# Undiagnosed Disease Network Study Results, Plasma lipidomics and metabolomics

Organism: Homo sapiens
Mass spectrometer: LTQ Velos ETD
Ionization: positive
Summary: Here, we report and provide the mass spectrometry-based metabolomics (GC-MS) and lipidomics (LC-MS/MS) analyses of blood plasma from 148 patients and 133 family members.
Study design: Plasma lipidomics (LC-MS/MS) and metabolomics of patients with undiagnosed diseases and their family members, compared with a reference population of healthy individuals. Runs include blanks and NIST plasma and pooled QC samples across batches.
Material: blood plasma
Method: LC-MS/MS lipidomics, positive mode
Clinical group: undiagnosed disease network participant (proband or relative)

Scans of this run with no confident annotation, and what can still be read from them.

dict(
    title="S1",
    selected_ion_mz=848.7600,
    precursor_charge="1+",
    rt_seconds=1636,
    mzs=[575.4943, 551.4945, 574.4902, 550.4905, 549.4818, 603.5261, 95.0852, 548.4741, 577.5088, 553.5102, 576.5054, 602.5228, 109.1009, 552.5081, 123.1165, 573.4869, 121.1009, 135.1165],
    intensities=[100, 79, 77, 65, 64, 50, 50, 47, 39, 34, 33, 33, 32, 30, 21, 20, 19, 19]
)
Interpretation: Composition C53H100NO6+; not identified further. The selected precursor is its M+2 isotope peak.

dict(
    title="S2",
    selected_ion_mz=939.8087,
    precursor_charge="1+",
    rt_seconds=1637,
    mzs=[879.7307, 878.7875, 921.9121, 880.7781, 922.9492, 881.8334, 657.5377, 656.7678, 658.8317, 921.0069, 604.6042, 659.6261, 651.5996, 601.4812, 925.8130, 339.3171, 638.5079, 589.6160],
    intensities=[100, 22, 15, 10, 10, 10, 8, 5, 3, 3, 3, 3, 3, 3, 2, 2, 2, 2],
    label=["C56H97NO6+•", "", "", "", "", "", "", "", "", "", "", "", "", "", "", "", "", ""]
)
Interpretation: Tentative composition C59H107N2O6+. Another ion of the same compound would help confirm this.

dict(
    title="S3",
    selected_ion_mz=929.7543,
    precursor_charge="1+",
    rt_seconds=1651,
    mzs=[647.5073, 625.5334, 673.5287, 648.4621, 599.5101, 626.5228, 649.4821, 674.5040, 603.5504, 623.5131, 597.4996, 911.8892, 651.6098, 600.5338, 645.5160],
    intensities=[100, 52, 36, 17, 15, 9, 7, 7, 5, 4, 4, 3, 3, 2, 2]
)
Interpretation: Composition C59H102NaO6+; not identified further. A better scan would help confirm this.

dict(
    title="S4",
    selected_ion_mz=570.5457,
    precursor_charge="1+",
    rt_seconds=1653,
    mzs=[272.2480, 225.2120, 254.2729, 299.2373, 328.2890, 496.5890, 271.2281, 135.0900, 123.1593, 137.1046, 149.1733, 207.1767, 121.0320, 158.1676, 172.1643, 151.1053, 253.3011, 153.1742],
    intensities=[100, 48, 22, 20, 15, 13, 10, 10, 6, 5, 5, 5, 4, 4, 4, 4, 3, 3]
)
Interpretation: Tentative composition C35H72NO4+. A better scan would help confirm this.

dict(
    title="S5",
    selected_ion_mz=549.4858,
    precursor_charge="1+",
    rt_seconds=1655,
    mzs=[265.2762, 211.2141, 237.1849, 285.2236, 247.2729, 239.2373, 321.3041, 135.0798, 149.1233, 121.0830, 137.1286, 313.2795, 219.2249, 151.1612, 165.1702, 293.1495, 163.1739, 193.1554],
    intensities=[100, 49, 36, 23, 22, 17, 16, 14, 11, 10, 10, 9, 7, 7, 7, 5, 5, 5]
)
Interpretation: Composition C35H65O4+; not identified further. A better scan would help confirm this.

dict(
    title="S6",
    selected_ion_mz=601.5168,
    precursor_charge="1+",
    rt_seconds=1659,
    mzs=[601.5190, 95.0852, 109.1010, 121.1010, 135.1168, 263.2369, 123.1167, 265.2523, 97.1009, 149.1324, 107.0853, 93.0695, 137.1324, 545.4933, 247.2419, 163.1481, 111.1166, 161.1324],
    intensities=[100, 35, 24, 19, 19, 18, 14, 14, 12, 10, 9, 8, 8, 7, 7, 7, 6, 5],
    label=["C39H69O4+ precursor", "C7H11+", "C8H13+", "C9H13+", "C10H15+", "C18H31O+", "C9H15+", "C18H33O+", "C7H13+", "C11H17+", "C8H11+", "C7H9+", "C10H17+", "C36H65O3+ (C3H4O lost)", "C18H31+", "C12H19+", "C8H15+", "C12H17+"]
)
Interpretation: Tentative composition C39H69O4+.

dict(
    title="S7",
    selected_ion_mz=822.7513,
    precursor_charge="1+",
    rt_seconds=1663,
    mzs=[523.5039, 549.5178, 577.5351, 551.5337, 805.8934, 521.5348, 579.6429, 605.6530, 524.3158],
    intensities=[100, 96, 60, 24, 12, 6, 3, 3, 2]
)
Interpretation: Tentative composition C51H100NO6+. A better scan would help confirm this.

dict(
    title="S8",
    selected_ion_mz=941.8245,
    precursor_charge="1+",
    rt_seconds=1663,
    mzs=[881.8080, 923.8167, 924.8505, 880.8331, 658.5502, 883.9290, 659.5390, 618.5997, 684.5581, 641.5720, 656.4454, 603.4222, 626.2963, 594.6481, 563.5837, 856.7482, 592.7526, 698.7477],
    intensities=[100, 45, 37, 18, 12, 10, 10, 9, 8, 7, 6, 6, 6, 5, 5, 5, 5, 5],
    label=["C57H105N2O4+ (C2H4O2 lost)", "C59H107N2O5+ (H2O lost)", "", "C58H108N2O3+•", "C42H74O5+•", "", "", "", "", "C39H77O6+", "", "", "", "", "", "", "", ""]
)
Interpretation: Tentative composition C59H109N2O6+. Another ion of the same compound would help confirm this.

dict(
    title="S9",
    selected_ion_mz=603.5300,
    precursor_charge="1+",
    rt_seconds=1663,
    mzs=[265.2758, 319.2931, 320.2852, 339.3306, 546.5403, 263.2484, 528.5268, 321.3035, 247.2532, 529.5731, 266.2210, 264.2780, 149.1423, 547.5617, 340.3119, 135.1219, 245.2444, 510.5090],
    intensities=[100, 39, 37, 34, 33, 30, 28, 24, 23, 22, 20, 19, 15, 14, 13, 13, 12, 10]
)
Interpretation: Composition C39H71O4+; not identified further. A better scan would help confirm this.

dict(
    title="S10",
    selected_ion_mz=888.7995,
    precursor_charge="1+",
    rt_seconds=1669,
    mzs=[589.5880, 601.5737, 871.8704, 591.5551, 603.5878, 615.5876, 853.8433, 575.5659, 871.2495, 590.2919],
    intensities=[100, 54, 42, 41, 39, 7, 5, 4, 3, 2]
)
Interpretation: Tentative composition C56H106NO6+.

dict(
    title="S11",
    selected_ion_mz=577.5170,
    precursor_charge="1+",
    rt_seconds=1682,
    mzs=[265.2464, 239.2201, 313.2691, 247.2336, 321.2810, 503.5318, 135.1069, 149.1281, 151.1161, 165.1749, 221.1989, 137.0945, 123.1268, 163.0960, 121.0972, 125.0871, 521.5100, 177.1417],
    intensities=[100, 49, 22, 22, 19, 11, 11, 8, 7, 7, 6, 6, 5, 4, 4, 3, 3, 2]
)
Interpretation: Tentative composition C37H69O4+.

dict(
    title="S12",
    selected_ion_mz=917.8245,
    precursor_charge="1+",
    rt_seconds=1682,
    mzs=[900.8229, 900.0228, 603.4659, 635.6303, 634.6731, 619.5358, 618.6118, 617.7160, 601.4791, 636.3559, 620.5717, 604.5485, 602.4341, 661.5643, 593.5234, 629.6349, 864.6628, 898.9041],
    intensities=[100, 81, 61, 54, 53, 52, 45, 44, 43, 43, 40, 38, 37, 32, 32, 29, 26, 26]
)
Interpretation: Tentative composition C57H109N2O6+. A better scan would help confirm this.

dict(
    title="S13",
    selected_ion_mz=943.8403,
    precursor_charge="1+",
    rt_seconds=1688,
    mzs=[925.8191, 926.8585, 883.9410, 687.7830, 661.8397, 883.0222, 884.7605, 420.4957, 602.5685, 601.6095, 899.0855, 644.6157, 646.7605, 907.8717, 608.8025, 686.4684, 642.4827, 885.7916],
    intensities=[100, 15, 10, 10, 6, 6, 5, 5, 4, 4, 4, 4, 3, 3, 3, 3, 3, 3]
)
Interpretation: Tentative composition C59H111N2O6+. Another ion of the same compound would help confirm this.

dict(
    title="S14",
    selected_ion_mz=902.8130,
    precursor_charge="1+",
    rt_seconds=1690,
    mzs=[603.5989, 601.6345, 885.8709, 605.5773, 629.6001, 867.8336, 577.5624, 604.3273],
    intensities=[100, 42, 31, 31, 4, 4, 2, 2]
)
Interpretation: Tentative composition C57H108NO6+.

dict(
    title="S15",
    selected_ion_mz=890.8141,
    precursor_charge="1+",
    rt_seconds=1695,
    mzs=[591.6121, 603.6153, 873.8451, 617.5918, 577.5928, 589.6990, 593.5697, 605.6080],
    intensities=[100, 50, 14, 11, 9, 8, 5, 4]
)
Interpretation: Composition C56H108NO6+; not identified further. A better scan would help confirm this.

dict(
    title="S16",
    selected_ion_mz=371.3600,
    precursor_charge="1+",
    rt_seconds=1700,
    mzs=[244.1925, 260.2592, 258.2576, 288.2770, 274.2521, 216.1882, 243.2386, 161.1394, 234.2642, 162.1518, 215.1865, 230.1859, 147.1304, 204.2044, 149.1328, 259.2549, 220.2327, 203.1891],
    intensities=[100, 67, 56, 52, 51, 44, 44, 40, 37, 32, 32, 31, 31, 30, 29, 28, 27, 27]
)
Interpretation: By mass alone: 161.1394 C6H17N4O+, 149.1328 C11H17+.

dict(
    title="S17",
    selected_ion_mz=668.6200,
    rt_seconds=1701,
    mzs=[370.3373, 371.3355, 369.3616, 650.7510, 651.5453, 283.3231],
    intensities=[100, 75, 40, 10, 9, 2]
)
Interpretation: Tentative composition C41H82NO5+. A better scan would help confirm this. Much of the strong signal is not assigned to this ion.

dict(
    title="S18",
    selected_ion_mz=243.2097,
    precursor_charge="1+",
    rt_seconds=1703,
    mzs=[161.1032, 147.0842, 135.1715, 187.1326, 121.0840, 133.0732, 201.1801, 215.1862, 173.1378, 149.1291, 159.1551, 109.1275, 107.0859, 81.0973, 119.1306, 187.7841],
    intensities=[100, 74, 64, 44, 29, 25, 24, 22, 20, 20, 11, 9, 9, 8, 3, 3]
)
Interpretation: Composition C18H27+; not identified further. A better scan would help confirm this. Much of the strong signal is not assigned to this ion.

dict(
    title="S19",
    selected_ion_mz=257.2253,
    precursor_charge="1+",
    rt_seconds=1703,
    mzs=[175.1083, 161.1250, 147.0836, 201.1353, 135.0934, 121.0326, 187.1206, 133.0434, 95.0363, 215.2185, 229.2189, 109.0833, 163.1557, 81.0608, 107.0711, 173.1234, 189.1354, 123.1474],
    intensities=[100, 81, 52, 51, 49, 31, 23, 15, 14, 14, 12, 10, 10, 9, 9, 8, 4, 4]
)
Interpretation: Composition C19H29+; not identified further. A better scan would help confirm this. Much of the strong signal is not assigned to this ion.

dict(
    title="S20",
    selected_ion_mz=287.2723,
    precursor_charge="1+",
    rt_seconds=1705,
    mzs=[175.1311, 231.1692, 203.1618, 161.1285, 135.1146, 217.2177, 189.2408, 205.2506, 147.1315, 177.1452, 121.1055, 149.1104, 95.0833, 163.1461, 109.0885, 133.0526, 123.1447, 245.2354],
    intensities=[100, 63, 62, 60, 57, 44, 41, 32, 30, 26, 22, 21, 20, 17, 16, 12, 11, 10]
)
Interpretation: Composition C21H35+; not identified further. A better scan would help confirm this. Much of the strong signal is not assigned to this ion.

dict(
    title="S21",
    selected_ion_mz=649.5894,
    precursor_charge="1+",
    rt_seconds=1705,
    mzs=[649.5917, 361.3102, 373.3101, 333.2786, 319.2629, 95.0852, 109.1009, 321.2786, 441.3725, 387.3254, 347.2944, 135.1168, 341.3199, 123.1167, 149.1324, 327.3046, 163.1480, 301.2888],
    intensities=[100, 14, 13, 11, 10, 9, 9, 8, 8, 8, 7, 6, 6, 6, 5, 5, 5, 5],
    label=["C45H77O2+ precursor", "C24H41O2+", "C25H41O2+", "C22H37O2+", "C21H35O2+", "C7H11+", "C8H13+", "C21H37O2+", "C30H49O2+", "C26H43O2+", "C23H39O2+", "C10H15+", "C25H41+", "C9H15+", "C11H17+", "C24H39+", "C12H19+", "C22H37+"]
)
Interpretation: Tentative composition C45H77O2+.

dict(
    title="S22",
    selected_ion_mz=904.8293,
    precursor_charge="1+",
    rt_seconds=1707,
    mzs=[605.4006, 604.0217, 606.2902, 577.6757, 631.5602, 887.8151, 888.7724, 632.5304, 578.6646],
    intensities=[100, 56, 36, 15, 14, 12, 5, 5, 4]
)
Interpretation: Tentative composition C57H110NO6+. Much of the strong signal is not assigned to this ion.

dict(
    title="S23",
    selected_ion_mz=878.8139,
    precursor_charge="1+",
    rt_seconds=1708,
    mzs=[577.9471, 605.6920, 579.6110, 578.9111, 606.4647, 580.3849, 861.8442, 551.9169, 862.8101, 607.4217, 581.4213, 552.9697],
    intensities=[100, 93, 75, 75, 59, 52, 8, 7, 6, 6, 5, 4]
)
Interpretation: Tentative composition C55H108NO6+. Much of the strong signal is not assigned to this ion.

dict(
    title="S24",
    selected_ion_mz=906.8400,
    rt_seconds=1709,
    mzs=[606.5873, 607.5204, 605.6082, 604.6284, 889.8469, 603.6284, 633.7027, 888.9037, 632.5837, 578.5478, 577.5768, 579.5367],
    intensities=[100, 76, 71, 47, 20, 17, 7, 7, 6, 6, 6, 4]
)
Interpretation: Tentative composition C57H110NO6+. The selected precursor is its M+2 isotope peak.

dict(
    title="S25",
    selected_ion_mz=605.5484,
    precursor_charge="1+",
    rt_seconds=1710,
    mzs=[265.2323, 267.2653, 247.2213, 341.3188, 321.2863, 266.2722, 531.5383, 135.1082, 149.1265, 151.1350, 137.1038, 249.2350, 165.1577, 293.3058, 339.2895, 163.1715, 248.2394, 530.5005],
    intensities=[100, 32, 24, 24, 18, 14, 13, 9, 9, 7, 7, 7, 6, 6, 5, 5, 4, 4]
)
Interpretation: Composition C39H73O4+; not identified further. A better scan would help confirm this.
